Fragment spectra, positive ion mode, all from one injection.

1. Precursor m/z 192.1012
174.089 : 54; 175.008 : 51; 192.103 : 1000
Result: Ion formula C11H14NO2+; adduct and structure open. A better scan would help confirm this. Elutes at 142 s.

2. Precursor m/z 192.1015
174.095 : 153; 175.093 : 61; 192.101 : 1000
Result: Ion formula probably C11H14NO2+. A better scan would help confirm this. Elutes at 147 s.

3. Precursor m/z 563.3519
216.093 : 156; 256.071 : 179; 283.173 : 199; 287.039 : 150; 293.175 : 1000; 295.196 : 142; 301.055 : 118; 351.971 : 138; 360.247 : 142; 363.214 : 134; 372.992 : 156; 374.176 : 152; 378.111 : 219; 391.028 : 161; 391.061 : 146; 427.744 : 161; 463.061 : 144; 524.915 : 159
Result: Ion formula probably C30H52NaO8+. A better scan would help confirm this. Some main peaks are unassigned, so the spectrum may be mixed. Elutes at 160 s.

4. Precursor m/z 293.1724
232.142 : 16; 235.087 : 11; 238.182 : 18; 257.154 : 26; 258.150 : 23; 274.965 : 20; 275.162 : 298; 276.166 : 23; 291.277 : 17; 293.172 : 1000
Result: C15H26NaO4+; most likely C15H26O4 as [M+Na]+. No structure assigned. (p = 0.90). Elutes at 172 s.
Fragment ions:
m/z 275.162 C15H24NaO3+ (loss of H2O)
m/z 293.172 precursor

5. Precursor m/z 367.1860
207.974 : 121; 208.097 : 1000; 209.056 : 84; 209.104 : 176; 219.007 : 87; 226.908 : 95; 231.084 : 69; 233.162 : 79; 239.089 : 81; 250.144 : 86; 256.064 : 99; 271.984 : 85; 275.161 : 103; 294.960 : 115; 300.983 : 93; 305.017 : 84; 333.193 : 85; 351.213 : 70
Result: C18H27N2O6+; most likely C18H26N2O6 as [M+H]+. No structure assigned. (p = 0.76). Elutes at 182 s.
Fragment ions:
m/z 208.097 C11H14NO3+
m/z 209.056 C9H9N2O4+
m/z 209.104 C11H15NO3+•
m/z 250.144 C14H20NO3+

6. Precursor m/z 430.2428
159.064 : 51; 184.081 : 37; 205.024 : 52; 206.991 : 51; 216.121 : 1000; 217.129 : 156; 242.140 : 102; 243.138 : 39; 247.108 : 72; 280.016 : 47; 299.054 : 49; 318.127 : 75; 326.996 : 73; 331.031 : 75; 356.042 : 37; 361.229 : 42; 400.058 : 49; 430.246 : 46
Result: Ion formula probably C21H36NO8+. A better scan would help confirm this. Some main peaks are unassigned, so the spectrum may be mixed. Elutes at 200 s.

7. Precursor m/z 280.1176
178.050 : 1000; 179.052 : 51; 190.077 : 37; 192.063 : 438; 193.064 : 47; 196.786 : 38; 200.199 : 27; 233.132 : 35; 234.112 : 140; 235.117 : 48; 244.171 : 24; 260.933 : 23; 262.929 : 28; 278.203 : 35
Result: C14H18NO5+; most likely C14H17NO5 as [M+H]+. No structure assigned. A better scan would help confirm this. (p = 0.91). Elutes at 224 s.
Fragment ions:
m/z 178.050 C9H8NO3+
m/z 234.112 C13H16NO3+ (loss of CH2O2)

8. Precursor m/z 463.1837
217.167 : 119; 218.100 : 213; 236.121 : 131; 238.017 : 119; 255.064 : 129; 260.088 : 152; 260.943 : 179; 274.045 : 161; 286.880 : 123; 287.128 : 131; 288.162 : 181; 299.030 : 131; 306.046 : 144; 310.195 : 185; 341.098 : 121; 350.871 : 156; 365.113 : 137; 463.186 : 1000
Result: Ion formula probably C24H28N2NaO6+. Another ion of the same compound would help confirm this. Elutes at 236 s.

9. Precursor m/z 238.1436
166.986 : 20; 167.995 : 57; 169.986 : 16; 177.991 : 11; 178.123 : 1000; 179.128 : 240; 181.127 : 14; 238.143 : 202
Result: C13H20NO3+; most likely C13H19NO3 as [M+H]+. No structure assigned. (p = 0.82). Elutes at 295 s.
Fragment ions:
m/z 178.123 C11H16NO+ (loss of C2H4O2)
m/z 238.143 precursor

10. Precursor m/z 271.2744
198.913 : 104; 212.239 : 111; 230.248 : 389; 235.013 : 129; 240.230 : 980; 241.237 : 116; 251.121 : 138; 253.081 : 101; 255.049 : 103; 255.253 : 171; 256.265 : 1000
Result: Ion formula C16H35N2O+; adduct and structure open. A better scan would help confirm this. Elutes at 317 s.

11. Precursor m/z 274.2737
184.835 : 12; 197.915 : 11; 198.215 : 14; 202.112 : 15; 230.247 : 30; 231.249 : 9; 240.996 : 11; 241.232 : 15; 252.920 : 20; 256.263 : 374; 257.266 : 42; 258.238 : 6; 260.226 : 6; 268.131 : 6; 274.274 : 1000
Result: C16H36NO2+; most likely C16H35NO2 as [M+H]+. No structure assigned. A better scan would help confirm this. (p = 0.83). Elutes at 318 s.
Fragment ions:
m/z 230.247 C14H32NO+ (loss of C2H4O)
m/z 256.263 C16H34NO+ (loss of H2O)
m/z 274.274 precursor
Structure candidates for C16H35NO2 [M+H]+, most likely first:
Lauryldiethanolamine, CCCCCCCCCCCCN(CCO)CCO 0.16
none of these 0.84

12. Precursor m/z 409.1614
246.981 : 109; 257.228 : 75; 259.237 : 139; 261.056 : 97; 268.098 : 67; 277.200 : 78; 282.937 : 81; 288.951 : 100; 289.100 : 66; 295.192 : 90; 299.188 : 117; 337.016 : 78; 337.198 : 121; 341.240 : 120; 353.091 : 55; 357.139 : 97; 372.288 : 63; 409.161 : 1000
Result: Ion formula probably C22H26NaO6+. A better scan would help confirm this. Elutes at 318 s.

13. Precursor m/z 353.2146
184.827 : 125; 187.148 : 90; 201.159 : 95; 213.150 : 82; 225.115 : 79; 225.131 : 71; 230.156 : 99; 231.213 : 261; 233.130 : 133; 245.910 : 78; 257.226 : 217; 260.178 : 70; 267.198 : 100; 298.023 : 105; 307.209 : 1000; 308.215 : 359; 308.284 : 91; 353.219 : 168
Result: Ion formula probably C20H33O3S+. (p = 0.53). Elutes at 319 s.
Fragment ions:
m/z 187.148 C14H19+
m/z 225.131 C13H21OS+
m/z 257.226 C19H29+ (loss of CH4O3S)
m/z 307.209 C19H31OS+ (loss of CH2O2)
Structure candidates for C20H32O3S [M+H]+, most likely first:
2-(3,5-ditert-butyl-4-hydroxyphenyl)sulfanylhexanoic acid, CCCCC(Sc1cc(C(C)(C)C)c(O)c(C(C)(C)C)c1)C(=O)O 0.46
none of these 0.54

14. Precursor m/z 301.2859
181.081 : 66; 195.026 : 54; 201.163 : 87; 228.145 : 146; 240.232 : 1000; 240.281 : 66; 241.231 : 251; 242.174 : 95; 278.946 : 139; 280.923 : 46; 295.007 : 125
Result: Tentatively lauramidopropyl dimethylamine oxide, CCCCCCCCCCCC(=O)NCCC[N+](C)(C)[O-] or a related isomer (C17H36N2O2, [M+H]+). A better scan would help confirm this. (p = 0.59). Elutes at 319 s.
Fragment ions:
m/z 240.232 C15H30NO+ (loss of C2H7NO)
Structure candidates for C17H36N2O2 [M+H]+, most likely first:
lauramidopropyl dimethylamine oxide, CCCCCCCCCCCC(=O)NCCC[N+](C)(C)[O-] 0.59
none of these 0.41

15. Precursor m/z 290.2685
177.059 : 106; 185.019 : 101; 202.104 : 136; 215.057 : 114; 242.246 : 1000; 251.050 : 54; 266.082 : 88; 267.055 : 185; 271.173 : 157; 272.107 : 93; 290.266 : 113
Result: Ion formula probably C16H36NO3+. A better scan would help confirm this. Elutes at 322 s.

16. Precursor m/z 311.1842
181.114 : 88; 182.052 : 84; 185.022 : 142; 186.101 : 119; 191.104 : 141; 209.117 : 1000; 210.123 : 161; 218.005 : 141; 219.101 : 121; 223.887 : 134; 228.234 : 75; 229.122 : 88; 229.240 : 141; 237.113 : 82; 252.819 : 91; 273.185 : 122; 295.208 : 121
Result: Ion formula C17H27O5+; adduct and structure open. A better scan would help confirm this. Some main peaks are unassigned, so the spectrum may be mixed. Elutes at 328 s.

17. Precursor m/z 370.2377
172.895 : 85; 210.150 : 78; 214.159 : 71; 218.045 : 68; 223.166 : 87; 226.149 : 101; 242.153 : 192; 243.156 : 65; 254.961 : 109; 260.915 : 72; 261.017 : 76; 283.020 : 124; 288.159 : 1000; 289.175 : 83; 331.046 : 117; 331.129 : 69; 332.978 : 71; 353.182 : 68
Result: Ion formula probably C23H32NO3+. (p = 0.85). Elutes at 337 s.
Fragment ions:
m/z 210.150 C12H20NO2+
m/z 214.159 C15H20N+
m/z 242.153 C16H20NO+
m/z 288.159 C17H22NO3+ (loss of C6H10)

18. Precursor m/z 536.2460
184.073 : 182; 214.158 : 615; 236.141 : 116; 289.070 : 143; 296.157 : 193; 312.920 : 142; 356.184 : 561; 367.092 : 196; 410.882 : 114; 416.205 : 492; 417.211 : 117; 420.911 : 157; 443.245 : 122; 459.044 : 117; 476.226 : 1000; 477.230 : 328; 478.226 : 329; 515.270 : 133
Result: Losses from the precursor: C2H4O2 to 476.226, C6H12O6 to 356.184. Elutes at 340 s.

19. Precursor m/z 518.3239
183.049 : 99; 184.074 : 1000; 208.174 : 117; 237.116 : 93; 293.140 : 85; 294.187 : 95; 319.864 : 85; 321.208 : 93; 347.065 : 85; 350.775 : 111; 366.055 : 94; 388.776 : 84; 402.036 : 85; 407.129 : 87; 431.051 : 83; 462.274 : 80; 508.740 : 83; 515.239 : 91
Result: A weak lead: LPC 18:3, C26H48NO7P, [M+H]+. (p = 0.58). Elutes at 356 s.
Fragment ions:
m/z 184.074 C5H15NO4P+

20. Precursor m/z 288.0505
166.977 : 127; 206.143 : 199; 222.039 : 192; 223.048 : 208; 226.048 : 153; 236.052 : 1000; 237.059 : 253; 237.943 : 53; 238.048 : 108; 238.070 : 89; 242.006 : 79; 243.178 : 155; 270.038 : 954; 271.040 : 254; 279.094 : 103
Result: Ion formula C15H14NOS2+; adduct and structure open. A better scan would help confirm this. Elutes at 357 s.

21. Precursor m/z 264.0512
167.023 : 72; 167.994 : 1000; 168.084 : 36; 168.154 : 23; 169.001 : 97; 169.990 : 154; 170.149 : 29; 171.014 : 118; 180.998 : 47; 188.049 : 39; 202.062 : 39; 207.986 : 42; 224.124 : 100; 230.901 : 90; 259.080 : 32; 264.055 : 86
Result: Ion formula probably C13H14NOS2+. A better scan would help confirm this. (p = 0.73). Elutes at 359 s.
Fragment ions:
m/z 167.994 C7H6NS2+ (loss of C6H8O)
Structure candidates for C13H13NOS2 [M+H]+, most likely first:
2-(1,3-benzothiazol-2-ylsulfanyl)cyclohexan-1-one, O=C1CCCCC1Sc1nc2ccccc2s1 0.29
none of these 0.71

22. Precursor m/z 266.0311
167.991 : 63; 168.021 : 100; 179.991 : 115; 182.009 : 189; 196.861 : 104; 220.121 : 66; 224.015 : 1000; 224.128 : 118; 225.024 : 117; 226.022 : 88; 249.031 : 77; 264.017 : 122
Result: Ion formula probably C12H12NO2S2+. A better scan would help confirm this. Some main peaks are unassigned, so the spectrum may be mixed. Elutes at 365 s.

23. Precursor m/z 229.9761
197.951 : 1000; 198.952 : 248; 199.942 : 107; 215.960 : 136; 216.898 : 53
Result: Reads as inorganic or metal-containing ion. (p = 0.80). Elutes at 366 s.

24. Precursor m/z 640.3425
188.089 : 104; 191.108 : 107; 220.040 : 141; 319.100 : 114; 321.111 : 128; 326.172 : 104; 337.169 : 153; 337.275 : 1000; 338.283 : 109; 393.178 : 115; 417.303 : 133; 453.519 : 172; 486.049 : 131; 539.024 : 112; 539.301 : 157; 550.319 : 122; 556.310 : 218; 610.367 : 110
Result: Ion formula probably C29H55NO12P+. A better scan would help confirm this. Elutes at 369 s.

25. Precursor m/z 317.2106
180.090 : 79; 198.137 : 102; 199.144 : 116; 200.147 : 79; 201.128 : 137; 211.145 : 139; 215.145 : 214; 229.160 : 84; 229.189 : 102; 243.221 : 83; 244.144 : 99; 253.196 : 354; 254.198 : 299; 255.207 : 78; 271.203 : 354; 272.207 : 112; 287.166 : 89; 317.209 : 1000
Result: Ion formula C20H29O3+; adduct and structure open. Elutes at 370 s.

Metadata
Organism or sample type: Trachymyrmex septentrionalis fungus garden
Acquired on: maXis
Extract: dichloromethane/methanol
Method: C18 reversed phase, ESI, maXis Q-TOF
Material: fungus garden
Study: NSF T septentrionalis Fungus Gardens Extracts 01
